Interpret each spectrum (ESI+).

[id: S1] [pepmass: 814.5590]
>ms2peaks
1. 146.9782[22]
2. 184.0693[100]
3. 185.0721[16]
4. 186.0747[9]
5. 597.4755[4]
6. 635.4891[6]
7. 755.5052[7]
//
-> Tentative composition C44H81NO10P+. Eluted at 513 s.

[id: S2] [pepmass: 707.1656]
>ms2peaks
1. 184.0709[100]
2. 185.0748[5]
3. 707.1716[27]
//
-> Reads as siloxane background ion. A better scan would help confirm this. (p = 0.93). Eluted at 514 s.

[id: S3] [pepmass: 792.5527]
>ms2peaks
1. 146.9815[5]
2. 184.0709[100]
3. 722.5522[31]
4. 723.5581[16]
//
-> Ion formula C45H79NO8P+; adduct and structure open. A better scan would help confirm this. Eluted at 519 s.

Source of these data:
Source given for the study: animalia
Instrument: maXis
Preparation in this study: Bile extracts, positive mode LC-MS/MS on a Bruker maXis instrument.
Method: positive mode LC-MS/MS, maXis
Material: bile
Title: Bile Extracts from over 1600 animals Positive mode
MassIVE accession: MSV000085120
